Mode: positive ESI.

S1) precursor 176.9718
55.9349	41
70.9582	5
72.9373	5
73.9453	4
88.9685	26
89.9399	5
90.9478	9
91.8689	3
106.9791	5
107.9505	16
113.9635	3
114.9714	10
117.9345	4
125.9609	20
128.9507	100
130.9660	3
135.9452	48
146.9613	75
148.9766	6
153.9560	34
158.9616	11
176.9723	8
Reads as inorganic or metal-containing ion. Eluted at 7 s.

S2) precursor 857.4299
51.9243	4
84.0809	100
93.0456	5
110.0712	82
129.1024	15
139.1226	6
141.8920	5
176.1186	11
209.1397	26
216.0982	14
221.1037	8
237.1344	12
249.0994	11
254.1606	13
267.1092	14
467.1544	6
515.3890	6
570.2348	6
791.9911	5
Small ions: 139.1226 C8H15N2+, 129.1024 C6H13N2O+, 110.0712 C5H8N3+, 84.0809 C5H10N+. Often a marker: 110.0712 (histidine immonium), 84.0809 (lysine or pipecolate immonium); isomers are possible. Eluted at 26 s.

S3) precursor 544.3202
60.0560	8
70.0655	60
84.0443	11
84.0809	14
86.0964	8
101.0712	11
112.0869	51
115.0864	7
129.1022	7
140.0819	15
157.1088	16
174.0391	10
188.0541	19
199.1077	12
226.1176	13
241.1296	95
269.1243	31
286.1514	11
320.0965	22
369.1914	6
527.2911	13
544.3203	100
Small ions: 157.1088 C6H13N4O+, 140.0819 C6H10N3O+, 129.1022 C6H13N2O+, 115.0864 C5H11N2O+, 112.0869 C5H10N3+, 101.0712 C4H9N2O+, 86.0964 C5H12N+, 84.0809 C5H10N+, 84.0443 C4H6NO+, 70.0655 C4H8N+. Often a marker: 70.0655 (proline immonium); isomers are possible. Eluted at 27 s.

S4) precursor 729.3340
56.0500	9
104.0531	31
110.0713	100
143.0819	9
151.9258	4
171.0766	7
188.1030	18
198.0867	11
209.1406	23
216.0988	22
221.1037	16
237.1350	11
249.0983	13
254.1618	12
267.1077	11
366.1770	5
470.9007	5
Small ions: 171.0766 C7H11N2O3+, 143.0819 C6H11N2O2+, 110.0713 C5H8N3+, 56.0500 C3H6N+. Often a marker: 110.0713 (histidine immonium); isomers are possible. Eluted at 33 s.

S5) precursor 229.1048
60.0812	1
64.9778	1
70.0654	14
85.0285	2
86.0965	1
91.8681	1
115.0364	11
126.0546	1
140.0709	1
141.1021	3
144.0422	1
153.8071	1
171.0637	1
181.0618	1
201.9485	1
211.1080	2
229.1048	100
Small ions: 86.0965 C5H12N+, 70.0654 C4H8N+, 60.0812 C3H10N+. Often a marker: 70.0654 (proline immonium); isomers are possible. Eluted at 36 s.

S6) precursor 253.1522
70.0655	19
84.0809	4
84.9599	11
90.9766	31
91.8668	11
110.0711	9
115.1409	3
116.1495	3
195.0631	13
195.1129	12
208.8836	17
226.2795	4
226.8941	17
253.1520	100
Small ions: 84.0809 C5H10N+, 70.0655 C4H8N+. Often a marker: 70.0655 (proline immonium); isomers are possible. Eluted at 42 s.

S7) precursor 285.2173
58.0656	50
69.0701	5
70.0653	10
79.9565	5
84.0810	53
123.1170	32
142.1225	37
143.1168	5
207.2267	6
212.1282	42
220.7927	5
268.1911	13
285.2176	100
Likely formula C15H28N2O3 ([M+H]+, ion C15H29N2O3+). Eluted at 45 s.
Structure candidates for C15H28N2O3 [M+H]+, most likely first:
  CC1(C)CC(NC(=O)CCCCC(=O)O)CC(C)(C)N1 10%
  something else 90%
Peak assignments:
  285.2176 = C15H29N2O3+ (precursor)
  268.1911 = C15H26NO3+ (NH3 lost)
  212.1282 = C11H18NO3+ (C4H11N lost)
  142.1225 = C8H16NO+ (C7H13NO2 lost)
  123.1170 = C9H15+ (C6H14N2O3 lost)
  84.0810 = C5H10N+
  70.0653 = C4H8N+
  69.0701 = C5H9+
  58.0656 = C3H8N+

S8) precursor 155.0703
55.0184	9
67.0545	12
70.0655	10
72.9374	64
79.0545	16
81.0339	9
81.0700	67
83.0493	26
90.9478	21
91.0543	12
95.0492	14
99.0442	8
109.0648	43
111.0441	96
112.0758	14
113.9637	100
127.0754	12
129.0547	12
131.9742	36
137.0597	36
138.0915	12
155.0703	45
The ion is C8H11O3+. Eluted at 48 s.
Peak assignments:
  155.0703 = C8H11O3+ (precursor)
  137.0597 = C8H9O2+ (H2O lost)
  129.0547 = C6H9O3+ (C2H2 lost)
  127.0754 = C7H11O2+ (CO lost)
  111.0441 = C6H7O2+ (C2H4O lost)
  109.0648 = C7H9O+ (CH2O2 lost)
  99.0442 = C5H7O2+ (C3H4O lost)
  95.0492 = C6H7O+ (C2H4O2 lost)
  91.0543 = C7H7+ (CH2O2 + H2O lost)
  83.0493 = C5H7O+ (C3H4O2 lost)
  81.0700 = C6H9+ (C2H2O3 lost)
  81.0339 = C5H5O+ (C3H6O2 lost)
  79.0545 = C6H7+ (C2H4O3 lost)
  67.0545 = C5H7+ (C3H4O3 lost)
  55.0184 = C3H3O+ (C5H8O2 lost)

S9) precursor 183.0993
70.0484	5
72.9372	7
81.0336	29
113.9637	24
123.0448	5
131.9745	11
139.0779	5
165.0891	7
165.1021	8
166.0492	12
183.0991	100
Neutral losses: H2O to 165.0891. Eluted at 49 s.

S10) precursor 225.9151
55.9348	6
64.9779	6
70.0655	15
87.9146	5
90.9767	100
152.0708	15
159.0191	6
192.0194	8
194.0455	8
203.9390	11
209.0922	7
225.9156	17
No annotation. Eluted at 52 s.

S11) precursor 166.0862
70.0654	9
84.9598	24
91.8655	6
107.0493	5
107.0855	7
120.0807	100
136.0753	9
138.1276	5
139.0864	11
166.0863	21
Tentatively Phenylalanine, NC(Cc1ccccc1)C(=O)O (C9H11NO2, [M+H]+). Eluted at 61 s.
Structure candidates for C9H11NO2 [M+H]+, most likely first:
  Phenylalanine, NC(Cc1ccccc1)C(=O)O 53%
  something else 47%
Peak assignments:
  166.0863 = C9H12NO2+ (precursor)
  136.0753 = C8H10NO+ (CH2O lost)
  120.0807 = C8H10N+ (CH2O2 lost)
  107.0855 = C8H11+ (CHNO2 lost)
  107.0493 = C7H7O+ (C2H5NO lost)
  70.0654 = C4H8N+ (C5H4O2 lost)

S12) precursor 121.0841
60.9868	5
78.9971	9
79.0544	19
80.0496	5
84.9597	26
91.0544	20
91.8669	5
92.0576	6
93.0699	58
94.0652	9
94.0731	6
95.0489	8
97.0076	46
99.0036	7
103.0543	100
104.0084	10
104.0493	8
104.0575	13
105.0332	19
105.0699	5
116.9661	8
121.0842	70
The ion is C8H10N+. What was isolated is the M+1 isotope of that ion. Eluted at 69 s.

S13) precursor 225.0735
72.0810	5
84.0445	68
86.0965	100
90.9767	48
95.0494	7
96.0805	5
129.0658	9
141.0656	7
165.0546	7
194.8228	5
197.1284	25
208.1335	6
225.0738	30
Small ions: 129.0658 C5H9N2O2+, 95.0494 C6H7O+, 84.0445 C4H6NO+, 72.0810 C4H10N+. Often a marker: 84.0445 (glutamate or glutamine fragment); isomers are possible. Eluted at 69 s.

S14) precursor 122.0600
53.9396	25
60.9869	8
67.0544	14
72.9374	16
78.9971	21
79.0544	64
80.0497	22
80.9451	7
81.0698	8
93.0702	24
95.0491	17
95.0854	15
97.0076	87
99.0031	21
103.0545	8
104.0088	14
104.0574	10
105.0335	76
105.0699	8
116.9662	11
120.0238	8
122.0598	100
The ion is C7H8NO+. Eluted at 71 s.

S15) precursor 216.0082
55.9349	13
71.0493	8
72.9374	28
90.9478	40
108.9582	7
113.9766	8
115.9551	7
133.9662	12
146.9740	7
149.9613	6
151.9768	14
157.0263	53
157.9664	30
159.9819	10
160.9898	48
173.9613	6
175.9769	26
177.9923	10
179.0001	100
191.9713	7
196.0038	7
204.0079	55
Likely iron adduct ion: FeC7H12O4+. Eluted at 76 s.

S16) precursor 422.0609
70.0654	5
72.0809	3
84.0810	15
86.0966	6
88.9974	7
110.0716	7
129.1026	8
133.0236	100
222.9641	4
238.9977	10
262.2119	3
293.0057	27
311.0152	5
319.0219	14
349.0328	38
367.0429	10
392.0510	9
Small ions: 129.1026 C6H13N2O+, 110.0716 C5H8N3+, 86.0966 C5H12N+, 84.0810 C5H10N+. Eluted at 78 s.

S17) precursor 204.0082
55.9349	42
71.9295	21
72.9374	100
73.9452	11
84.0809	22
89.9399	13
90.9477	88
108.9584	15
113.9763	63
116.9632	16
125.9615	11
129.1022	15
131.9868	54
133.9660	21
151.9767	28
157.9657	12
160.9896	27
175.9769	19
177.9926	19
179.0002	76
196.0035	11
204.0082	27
Reads as inorganic or metal-containing ion. Eluted at 78 s.

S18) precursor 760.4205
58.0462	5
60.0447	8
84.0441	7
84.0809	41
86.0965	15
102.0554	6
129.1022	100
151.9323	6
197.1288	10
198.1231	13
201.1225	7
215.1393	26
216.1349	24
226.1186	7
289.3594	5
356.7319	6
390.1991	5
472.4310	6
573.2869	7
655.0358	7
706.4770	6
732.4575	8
Small ions: 129.1022 C6H13N2O+, 102.0554 C4H8NO2+, 86.0965 C5H12N+, 84.0809 C5H10N+, 84.0441 C4H6NO+, 60.0447 C2H6NO+. Often a marker: 84.0809 (lysine or pipecolate immonium); isomers are possible. Eluted at 79 s.

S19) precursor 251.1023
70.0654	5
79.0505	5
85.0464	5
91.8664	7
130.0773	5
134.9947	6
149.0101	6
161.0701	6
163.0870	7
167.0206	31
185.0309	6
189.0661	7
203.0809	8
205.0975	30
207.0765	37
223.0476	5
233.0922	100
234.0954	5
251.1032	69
Likely formula C12H14N2O4 ([M+H]+, ion C12H15N2O4+). Eluted at 79 s.
Peak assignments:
  251.1032 = C12H15N2O4+ (precursor)
  233.0922 = C12H13N2O3+ (H2O lost)
  207.0765 = C10H11N2O3+ (C2H4O lost)
  205.0975 = C11H13N2O2+ (CH2O2 lost)
  203.0809 = C11H11N2O2+ (CH4O2 lost)
  189.0661 = C10H9N2O2+ (C2H6O2 lost)
  167.0206 = C7H5NO4+•
  163.0870 = C9H11N2O+ (C3H4O3 lost)
  161.0701 = C9H9N2O+ (C3H6O3 lost)
  70.0654 = C4H8N+ (C8H7NO4 lost)

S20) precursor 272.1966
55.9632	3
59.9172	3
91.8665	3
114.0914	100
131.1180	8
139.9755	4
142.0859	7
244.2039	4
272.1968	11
Likely formula C13H25N3O3 ([M+H]+, ion C13H26N3O3+). Eluted at 82 s.
Structure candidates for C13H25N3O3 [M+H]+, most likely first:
  NC(=O)CCCCCNC(=O)CCCCCNC=O (in silico) 12%
  something else 88%
Peak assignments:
  272.1968 = C13H26N3O3+ (precursor)
  142.0859 = C7H12NO2+ (C6H14N2O lost)
  131.1180 = C6H15N2O+ (C7H11NO2 lost)
  114.0914 = C6H12NO+ (C7H14N2O2 lost)

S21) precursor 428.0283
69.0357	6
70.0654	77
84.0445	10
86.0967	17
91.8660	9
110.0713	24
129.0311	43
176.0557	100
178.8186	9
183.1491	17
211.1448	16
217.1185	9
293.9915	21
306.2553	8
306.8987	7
Small ions: 110.0713 C5H8N3+, 86.0967 C5H12N+, 84.0445 C4H6NO+, 70.0654 C4H8N+. Often a marker: 110.0713 (histidine immonium), 86.0967 (leucine or isoleucine immonium), 70.0654 (proline immonium); isomers are possible. Candidate ion formulas, none certain: C10H15N5O10PS+ (score 0.09, explains 63%). Eluted at 85 s.

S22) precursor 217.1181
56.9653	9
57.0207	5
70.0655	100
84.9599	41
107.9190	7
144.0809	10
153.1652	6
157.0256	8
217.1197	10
Best ion formula, uncertain: C9H17N2O4+. Eluted at 111 s.
Peak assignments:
  217.1197 = C9H17N2O4+ (precursor)
  70.0655 = C4H8N+ (C5H9NO4 lost)

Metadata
Sample origin: Pseudomonas psychrophila
Acquired on: Q Exactive
Study design: Extracts of Pseudomonas psychrophila isolates from cheese were profiled by untargeted LC-MS/MS. Some cultures were grown with added iron (3 mM Fe), alongside blanks and standard mixes.
Preparation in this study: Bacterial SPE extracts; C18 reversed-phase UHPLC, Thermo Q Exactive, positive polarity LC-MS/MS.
Method: C18 RP, positive, Q Exactive
Data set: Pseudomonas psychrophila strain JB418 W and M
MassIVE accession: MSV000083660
